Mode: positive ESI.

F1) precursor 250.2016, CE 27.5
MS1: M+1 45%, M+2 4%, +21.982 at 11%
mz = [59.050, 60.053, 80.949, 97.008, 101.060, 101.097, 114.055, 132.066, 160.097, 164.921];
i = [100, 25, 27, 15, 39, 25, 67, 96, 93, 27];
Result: Small ions: 101.097 C6H13O+. tR 60 s.

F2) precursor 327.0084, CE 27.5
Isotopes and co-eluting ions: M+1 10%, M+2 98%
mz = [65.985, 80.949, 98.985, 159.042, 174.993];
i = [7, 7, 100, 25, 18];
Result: Best ion formula, uncertain: C9H19Cl3O4P+. tR 61 s.

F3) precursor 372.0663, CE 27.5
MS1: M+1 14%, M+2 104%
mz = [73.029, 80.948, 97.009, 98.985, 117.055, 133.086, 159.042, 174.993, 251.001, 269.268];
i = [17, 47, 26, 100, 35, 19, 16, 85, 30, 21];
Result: Small ions: 133.086 C6H13O3+, 117.055 C5H9O3+, 73.029 C3H5O2+. Commonly read as 133.086 (polyethylene glycol unit), though other structures fit. tR 61 s.

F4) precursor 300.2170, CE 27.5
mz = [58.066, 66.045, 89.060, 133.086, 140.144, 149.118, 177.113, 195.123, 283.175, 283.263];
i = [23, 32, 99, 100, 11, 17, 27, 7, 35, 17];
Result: Ion formula C16H30NO4+; adduct and structure open. A better scan would help confirm this. Estimated probability 0.94. The spectrum may be mixed. tR 61 s.
Peak assignments: 149.118 = C7H17O3+

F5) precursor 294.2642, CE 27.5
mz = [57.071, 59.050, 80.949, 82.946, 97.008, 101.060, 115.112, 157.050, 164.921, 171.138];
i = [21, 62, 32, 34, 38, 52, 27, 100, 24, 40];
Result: Best ion formula, uncertain: C15H36NO4+. The spectrum may be mixed. tR 61 s.

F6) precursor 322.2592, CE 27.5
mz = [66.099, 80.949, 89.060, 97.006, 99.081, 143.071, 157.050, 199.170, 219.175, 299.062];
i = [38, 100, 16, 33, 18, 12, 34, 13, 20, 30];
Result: Best ion formula, uncertain: C16H36NO5+. This spectrum alone may not be enough to confirm it. Much of the strong signal is not assigned to this ion. The spectrum may be mixed. tR 62 s.

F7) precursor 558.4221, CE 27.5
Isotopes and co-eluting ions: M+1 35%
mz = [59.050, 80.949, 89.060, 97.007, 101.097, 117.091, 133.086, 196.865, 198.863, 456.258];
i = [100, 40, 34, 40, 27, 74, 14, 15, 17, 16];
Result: Likely PPG (9), CC(O)COC(C)COC(C)COC(C)COC(C)COC(C)COC(C)COC(C)COC(C)CO (C27H56O10, [M+NH4]+). Likely class: Organooxygen compounds. Estimated probability 0.72. tR 62 s.
Peak assignments: 59.050 = C3H7O+; 89.060 = C4H9O2+; 101.097 = C6H13O+; 117.091 = C6H13O2+; 133.086 = C6H13O3+
Candidates for C27H56O10 [M+NH4]+, with the chance of each: PPG (9), CC(O)COC(C)COC(C)COC(C)COC(C)COC(C)COC(C)COC(C)COC(C)CO, p=72%; not listed, p=28%

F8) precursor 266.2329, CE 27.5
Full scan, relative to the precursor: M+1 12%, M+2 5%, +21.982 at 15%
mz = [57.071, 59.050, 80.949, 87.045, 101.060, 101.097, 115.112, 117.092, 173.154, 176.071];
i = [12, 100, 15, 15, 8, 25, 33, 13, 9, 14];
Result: Tentatively Tri(propylene glycol) butyl ether, CCCCOCC(C)OCC(C)OCC(C)O or a related isomer (C13H28O4, [M+NH4]+). Likely class: Organooxygen compounds. Estimated probability 0.52. tR 63 s.
Peak assignments: 57.071 = C4H9+; 59.050 = C3H7O+; 87.045 = C4H7O2+; 101.060 = C5H9O2+; 101.097 = C6H13O+; 115.112 = C7H15O+; 117.092 = C6H13O2+; 173.154 = C10H21O2+
Candidates for C13H28O4 [M+NH4]+, with the chance of each: Tri(propylene glycol) butyl ether, CCCCOCC(C)OCC(C)OCC(C)O, p=35%; 3-[3-(3-butoxypropoxy)propoxy]propan-1-ol, CCCCOCCCOCCCOCCCO, p=14%; not listed, p=51%

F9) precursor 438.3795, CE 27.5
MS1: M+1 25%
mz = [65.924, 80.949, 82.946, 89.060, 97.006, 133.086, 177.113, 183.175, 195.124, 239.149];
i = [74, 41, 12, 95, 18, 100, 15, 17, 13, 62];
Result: C23H52NO6+; most likely C23H48O6 as [M+NH4]+. No structure assigned. Likely class: Organooxygen compounds. Estimated probability 0.81. tR 63 s.
Peak assignments: 183.175 = C12H23O+; 195.124 = C8H19O5+; 239.149 = C10H23O6+
Candidates for C23H48O6 [M+NH4]+, with the chance of each: 2-[2-[2-[2-(2-tridecoxyethoxy)ethoxy]ethoxy]ethoxy]ethanol, CCCCCCCCCCCCCOCCOCCOCCOCCOCCO, p=14%; CCCCCCCCCCCC(C)OCCOCCOCCOCCOCCO (in silico), p=8%; not listed, p=78%

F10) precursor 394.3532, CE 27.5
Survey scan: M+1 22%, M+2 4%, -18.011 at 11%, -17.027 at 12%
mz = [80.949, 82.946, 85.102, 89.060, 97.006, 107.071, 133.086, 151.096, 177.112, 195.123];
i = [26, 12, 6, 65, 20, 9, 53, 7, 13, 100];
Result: C21H48NO5+; most likely C21H44O5 as [M+NH4]+. No structure assigned. Likely class: Organooxygen compounds. Estimated probability 0.89. tR 63 s.
Peak assignments: 85.102 = C6H13+; 107.071 = C4H11O3+; 151.096 = C6H15O4+; 195.123 = C8H19O5+
Candidates for C21H44O5 [M+NH4]+, with the chance of each: 2-[2-[2-(2-tridecoxyethoxy)ethoxy]ethoxy]ethanol, CCCCCCCCCCCCCOCCOCCOCCOCCO, p=30%; 2-[2-[2-[2-(11-methyldodecoxy)ethoxy]ethoxy]ethoxy]ethanol, CC(C)CCCCCCCCCCOCCOCCOCCOCCO, p=5%; not listed, p=65%

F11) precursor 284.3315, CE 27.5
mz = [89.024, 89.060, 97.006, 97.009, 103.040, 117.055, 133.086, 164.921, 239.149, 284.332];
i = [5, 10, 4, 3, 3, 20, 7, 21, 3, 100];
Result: Best ion formula, uncertain: C19H42N+. This spectrum alone may not be enough to confirm it. The spectrum may be mixed. tR 64 s.

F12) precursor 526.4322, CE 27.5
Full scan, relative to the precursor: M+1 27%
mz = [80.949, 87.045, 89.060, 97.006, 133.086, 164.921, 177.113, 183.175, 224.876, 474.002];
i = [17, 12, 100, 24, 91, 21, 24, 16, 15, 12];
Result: C27H60NO8+; most likely C27H56O8 as [M+NH4]+. No structure assigned. Likely class: Organooxygen compounds. Estimated probability 0.82. tR 64 s.
Peak assignments: 87.045 = C4H7O2+; 183.175 = C12H23O+
Candidates for C27H56O8 [M+NH4]+, with the chance of each: CCCCCCCCCCCCCOCCOCCOCCOCCOCCOCCOCCO, p=44%; CC(C)CCCCCCCCCCOCCOCCOCCOCCOCCOCCOCCO, p=8%; not listed, p=48%

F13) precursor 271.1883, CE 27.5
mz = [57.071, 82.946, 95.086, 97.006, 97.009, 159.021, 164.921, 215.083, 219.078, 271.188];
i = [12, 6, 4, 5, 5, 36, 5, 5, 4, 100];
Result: Unknown. The spectrum may be mixed. tR 64 s.

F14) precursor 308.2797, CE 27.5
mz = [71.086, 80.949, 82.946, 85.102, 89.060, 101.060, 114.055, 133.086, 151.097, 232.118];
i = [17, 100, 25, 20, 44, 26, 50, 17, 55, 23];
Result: C16H38NO4+; most likely C16H34O4 as [M+NH4]+. No structure assigned. The spectrum may be mixed. tR 64 s.

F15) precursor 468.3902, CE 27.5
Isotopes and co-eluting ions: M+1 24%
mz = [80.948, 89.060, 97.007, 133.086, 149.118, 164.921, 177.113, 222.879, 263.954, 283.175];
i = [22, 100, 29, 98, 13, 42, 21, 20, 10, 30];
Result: Tentatively Hexaethylene glycol monododecyl ether, CCCCCCCCCCCCOCCOCCOCCOCCOCCOCCO or a related isomer (C24H50O7, [M+NH4]+). Likely class: Organooxygen compounds. Estimated probability 0.66. tR 64 s.
Peak assignments: 149.118 = C7H17O3+; 283.175 = C12H27O7+
Candidates for C24H50O7 [M+NH4]+, with the chance of each: Hexaethylene glycol monododecyl ether, CCCCCCCCCCCCOCCOCCOCCOCCOCCOCCO, p=66%; not listed, p=34%

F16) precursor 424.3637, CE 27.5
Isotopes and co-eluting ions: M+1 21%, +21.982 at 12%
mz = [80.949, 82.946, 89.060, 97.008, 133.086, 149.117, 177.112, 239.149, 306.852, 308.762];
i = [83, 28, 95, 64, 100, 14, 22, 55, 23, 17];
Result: Likely Laureth-5, CCCCCCCCCCCCOCCOCCOCCOCCOCCO or a close isomer (C22H46O6, [M+NH4]+). Likely class: Organooxygen compounds. Estimated probability 0.73. tR 65 s.
Peak assignments: 149.117 = C7H17O3+; 239.149 = C10H23O6+
Candidates for C22H46O6 [M+NH4]+, with the chance of each: Laureth-5, CCCCCCCCCCCCOCCOCCOCCOCCOCCO, p=73%; not listed, p=27%

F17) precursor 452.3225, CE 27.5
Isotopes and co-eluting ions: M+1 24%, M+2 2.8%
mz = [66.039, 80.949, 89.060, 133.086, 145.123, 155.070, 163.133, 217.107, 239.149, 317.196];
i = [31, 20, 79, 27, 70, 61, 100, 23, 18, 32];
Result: Likely Bis[2-(2-butoxyethoxy)ethyl] hexandioate, CCCCOCCOCCOC(=O)CCCCC(=O)OCCOCCOCCCC (C22H42O8, [M+NH4]+). Estimated probability 0.71. tR 65 s.
Peak assignments: 89.060 = C4H9O2+; 133.086 = C6H13O3+; 145.123 = C8H17O2+; 155.070 = C8H11O3+; 163.133 = C8H19O3+; 217.107 = C10H17O5+; 239.149 = C10H23O6+
Candidates for C22H42O8 [M+NH4]+, with the chance of each: Bis[2-(2-butoxyethoxy)ethyl] hexandioate, CCCCOCCOCCOC(=O)CCCCC(=O)OCCOCCOCCCC, p=71%; not listed, p=29%

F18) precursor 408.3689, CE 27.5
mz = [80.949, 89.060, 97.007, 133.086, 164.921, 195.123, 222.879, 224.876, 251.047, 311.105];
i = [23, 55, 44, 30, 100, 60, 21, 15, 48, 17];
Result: Best ion formula, uncertain: C22H50NO5+. This spectrum alone may not be enough to confirm it. Much of the strong signal is not assigned to this ion. The spectrum may be mixed. tR 66 s.

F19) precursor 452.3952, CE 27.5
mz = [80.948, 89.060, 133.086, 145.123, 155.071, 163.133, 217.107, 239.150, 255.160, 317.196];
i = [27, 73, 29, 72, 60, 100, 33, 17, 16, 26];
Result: C24H54NO6+; most likely C24H50O6 as [M+NH4]+. No structure assigned. Estimated probability 0.76. The spectrum may be mixed. tR 67 s.
Peak assignments: 145.123 = C8H17O2+; 155.071 = C8H11O3+; 163.133 = C8H19O3+; 239.150 = C10H23O6+
Candidates for C24H50O6 [M+NH4]+, with the chance of each: CCCCCCCCCCCCCCOCCOCCOCCOCCOCCO, p=19%; CCCCCCCCCCOCCOCCOCCOCCOCCOCCCC, p=9%; not listed, p=72%

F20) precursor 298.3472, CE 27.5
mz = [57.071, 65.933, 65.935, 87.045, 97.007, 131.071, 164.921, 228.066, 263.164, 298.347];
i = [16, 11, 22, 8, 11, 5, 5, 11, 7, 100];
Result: Best ion formula, uncertain: C20H44N+. The spectrum may be mixed. tR 67 s.

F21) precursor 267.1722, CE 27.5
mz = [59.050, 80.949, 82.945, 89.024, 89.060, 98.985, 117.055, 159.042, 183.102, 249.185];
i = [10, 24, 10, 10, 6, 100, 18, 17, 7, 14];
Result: Small ions: 117.055 C5H9O3+, 89.060 C4H9O2+, 89.024 C3H5O3+, 59.050 C3H7O+. Tentative formulas, best first: C13H28ClO3+ (score 0.27, explains 43%). The spectrum may be mixed. tR 67 s.

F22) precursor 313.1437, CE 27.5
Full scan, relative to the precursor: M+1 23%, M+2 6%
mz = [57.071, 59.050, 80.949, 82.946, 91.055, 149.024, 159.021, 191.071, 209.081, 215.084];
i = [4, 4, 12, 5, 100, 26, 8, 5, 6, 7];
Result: Likely Benzyl butyl phthalate, CCCCOC(=O)c1ccccc1C(=O)OCc1ccccc1 or a close isomer (C19H20O4, [M+H]+). Likely class: Benzene and substituted derivatives. Estimated probability 0.82. tR 68 s.
Peak assignments: 57.071 = C4H9+; 91.055 = C7H7+; 149.024 = C8H5O3+; 191.071 = C11H11O3+; 209.081 = C11H13O4+
Candidates for C19H20O4 [M+H]+, with the chance of each: Benzyl butyl phthalate, CCCCOC(=O)c1ccccc1C(=O)OCc1ccccc1, p=82%; not listed, p=18%

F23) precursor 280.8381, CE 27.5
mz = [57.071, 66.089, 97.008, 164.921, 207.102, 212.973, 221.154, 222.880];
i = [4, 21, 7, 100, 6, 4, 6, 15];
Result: Reads as inorganic or metal-containing ion. Estimated probability 0.80. The spectrum may be mixed. tR 68 s.

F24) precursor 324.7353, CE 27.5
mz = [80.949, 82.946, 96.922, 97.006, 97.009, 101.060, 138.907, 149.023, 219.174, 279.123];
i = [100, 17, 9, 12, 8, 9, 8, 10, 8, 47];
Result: Small ions: 101.060 C5H9O2+. The spectrum may be mixed. tR 69 s.

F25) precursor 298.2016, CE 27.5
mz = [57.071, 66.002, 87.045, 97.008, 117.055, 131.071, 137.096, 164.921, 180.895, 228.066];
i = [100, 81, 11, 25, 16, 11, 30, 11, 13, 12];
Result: C16H28NO4+; most likely C16H24O4 as [M+NH4]+. No structure assigned. Estimated probability 0.74. The spectrum may be mixed. tR 69 s.
Peak assignments: 57.071 = C4H9+; 87.045 = C4H7O2+; 117.055 = C5H9O3+; 131.071 = C6H11O3+; 137.096 = C9H13O+

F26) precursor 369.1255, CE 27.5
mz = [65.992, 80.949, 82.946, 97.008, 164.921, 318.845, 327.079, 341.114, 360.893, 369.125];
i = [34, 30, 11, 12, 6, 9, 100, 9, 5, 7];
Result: [M+H]+ of C21H21O4P; best candidate, uncertain: 2-Isopropylphenyl diphenyl phosphate, CC(C)c1ccccc1OP(=O)(Oc1ccccc1)Oc1ccccc1. A better scan would help confirm this. Estimated probability 0.53. The spectrum may be mixed. tR 69 s.
Peak assignments: 327.079 = C18H16O4P+; 369.125 = C21H22O4P+ (precursor)
Candidates for C21H21O4P [M+H]+, with the chance of each: 2-Isopropylphenyl diphenyl phosphate, CC(C)c1ccccc1OP(=O)(Oc1ccccc1)Oc1ccccc1, p=53%; diphenyl (4-propan-2-ylphenyl) phosphate, CC(C)c1ccc(OP(=O)(Oc2ccccc2)Oc2ccccc2)cc1, p=13%; not listed, p=34%

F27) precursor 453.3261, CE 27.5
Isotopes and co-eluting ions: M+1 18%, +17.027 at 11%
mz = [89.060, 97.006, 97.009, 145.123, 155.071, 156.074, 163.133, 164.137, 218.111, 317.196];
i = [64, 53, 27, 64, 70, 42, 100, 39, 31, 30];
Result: Ion formula C22H46NO8+; adduct and structure open. What was isolated is the M+1 isotope of that ion. tR 69 s.

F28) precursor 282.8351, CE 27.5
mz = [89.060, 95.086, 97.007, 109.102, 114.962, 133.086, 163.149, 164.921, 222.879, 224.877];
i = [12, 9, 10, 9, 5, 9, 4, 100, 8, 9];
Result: Reads as inorganic or metal-containing ion. Estimated probability 0.80. The spectrum may be mixed. tR 70 s.

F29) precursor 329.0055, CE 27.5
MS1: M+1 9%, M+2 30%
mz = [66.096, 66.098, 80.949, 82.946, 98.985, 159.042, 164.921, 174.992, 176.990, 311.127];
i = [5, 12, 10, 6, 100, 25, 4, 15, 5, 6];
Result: Best ion formula, uncertain: C9H19Cl3O4P+. What was isolated is the M+2 isotope of that ion. tR 71 s.

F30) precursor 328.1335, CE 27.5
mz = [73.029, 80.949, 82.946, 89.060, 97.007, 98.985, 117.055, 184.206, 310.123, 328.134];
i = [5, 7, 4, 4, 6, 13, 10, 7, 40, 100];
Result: Neutral losses: H2O to 310.123. Small ions: 117.055 C5H9O3+, 89.060 C4H9O2+, 73.029 C3H5O2+. The spectrum may be mixed. tR 71 s.

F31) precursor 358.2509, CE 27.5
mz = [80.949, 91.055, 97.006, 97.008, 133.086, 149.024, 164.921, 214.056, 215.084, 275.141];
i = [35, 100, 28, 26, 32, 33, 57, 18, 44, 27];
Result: Small ions: 133.086 C6H13O3+, 91.055 C7H7+. Commonly read as 133.086 (polyethylene glycol unit), 91.055 (benzyl or tropylium), though other structures fit. The spectrum may be mixed. tR 72 s.

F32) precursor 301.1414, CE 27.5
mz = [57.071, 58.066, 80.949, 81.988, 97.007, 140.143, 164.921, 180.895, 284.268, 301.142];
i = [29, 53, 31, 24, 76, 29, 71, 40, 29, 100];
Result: Best ion formula, uncertain: C16H22NaO4+. A better scan would help confirm this. Much of the strong signal is not assigned to this ion. The spectrum may be mixed. tR 73 s.

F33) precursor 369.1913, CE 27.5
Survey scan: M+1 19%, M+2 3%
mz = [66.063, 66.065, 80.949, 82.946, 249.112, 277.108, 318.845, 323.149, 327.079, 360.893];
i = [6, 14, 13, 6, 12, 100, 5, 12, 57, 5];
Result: C19H29O7+; most likely C19H28O7 as [M+H]+. No structure assigned. Much of the strong signal is not assigned to this ion. tR 74 s.

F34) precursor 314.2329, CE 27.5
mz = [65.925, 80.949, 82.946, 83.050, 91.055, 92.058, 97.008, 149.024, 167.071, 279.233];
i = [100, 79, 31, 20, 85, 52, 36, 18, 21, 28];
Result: Best ion formula, uncertain: C17H32NO4+. Much of the strong signal is not assigned to this ion. The spectrum may be mixed. tR 74 s.

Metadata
Sample origin: Homo sapiens
MS platform: Thermo Q Exactive Orbitrap
Preparation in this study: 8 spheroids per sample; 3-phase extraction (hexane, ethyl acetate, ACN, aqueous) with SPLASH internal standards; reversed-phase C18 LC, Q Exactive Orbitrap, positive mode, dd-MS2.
Material: Adipocyte spheroids
Strain: TERT-hWA
Time: day 19
Method: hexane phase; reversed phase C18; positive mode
Treatment: adipogenic differentiation cocktail
Extract: hexane phase
Project: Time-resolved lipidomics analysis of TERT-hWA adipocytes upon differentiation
